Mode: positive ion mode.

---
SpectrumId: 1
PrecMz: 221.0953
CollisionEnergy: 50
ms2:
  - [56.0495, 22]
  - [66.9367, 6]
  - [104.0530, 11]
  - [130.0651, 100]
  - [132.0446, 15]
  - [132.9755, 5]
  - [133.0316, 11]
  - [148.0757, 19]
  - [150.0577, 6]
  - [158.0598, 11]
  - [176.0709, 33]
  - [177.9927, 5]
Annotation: Likely formula C8H16N2O3S ([M+H]+, ion C8H17N2O3S+). RT 7.9 min.

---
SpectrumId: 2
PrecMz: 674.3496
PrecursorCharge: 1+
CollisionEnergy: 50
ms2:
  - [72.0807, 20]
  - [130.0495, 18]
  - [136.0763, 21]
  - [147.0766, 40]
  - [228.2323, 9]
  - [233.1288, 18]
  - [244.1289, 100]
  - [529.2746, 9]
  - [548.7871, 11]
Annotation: [M+H]+ of C32H47N7O9; a weak lead is CC(N)C(=O)NC(C(=O)N1CCCC1C(=O)NC(Cc1ccc(O)cc1)C(=O)N1CCCC1C(=O)NC(CCC(N)=O)C(=O)O)C(C)C or something close to it. (p = 0.52). RT 7.9 min.
Assigned peaks: 72.0807 C4H10N+; 130.0495 C5H8NO3+; 136.0763 C8H10NO+; 147.0766 C5H11N2O3+; 228.2323 C14H30NO+; 233.1288 C13H17N2O2+; 244.1289 C10H18N3O4+
Ranked candidates for C32H47N7O9 [M+H]+: CC(N)C(=O)NC(C(=O)N1CCCC1C(=O)NC(Cc1ccc(O)cc1)C(=O)N1CCCC1C(=O)NC(CCC(N)=O)C(=O)O)C(C)C 0.30; none of these 0.70

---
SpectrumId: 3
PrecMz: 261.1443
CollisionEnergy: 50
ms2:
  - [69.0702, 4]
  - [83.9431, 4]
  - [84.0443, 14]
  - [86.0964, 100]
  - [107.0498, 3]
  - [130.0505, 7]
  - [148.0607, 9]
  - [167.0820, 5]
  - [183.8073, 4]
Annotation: Likely Leu-Glu, CC(C)CC(N)C(=O)NC(CCC(=O)O)C(=O)O or a close isomer (C11H20N2O5, [M+H]+). Likely class: Carboxylic acids and derivatives. (p = 0.87). RT 7.9 min.
Assigned peaks: 69.0702 C5H9+ (loss of C6H12N2O5); 84.0443 C4H6NO+ (loss of C7H15NO4); 86.0964 C5H12N+ (loss of C6H9NO5); 130.0505 C5H8NO3+ (loss of C6H13NO2); 148.0607 C5H10NO4+ (loss of C6H11NO); 167.0820 C8H11N2O2+ (loss of C3H10O3)
Ranked candidates for C11H20N2O5 [M+H]+: Leu-Glu, CC(C)CC(N)C(=O)NC(CCC(=O)O)C(=O)O 0.87; none of these 0.13

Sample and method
Source: Escherichia coli
Acquired on: Thermo Orbitrap Exploris 240
Material: culture supernatant
Treatment: untreated growth control
Time: 2 h
Strain: clinical isolate
Sample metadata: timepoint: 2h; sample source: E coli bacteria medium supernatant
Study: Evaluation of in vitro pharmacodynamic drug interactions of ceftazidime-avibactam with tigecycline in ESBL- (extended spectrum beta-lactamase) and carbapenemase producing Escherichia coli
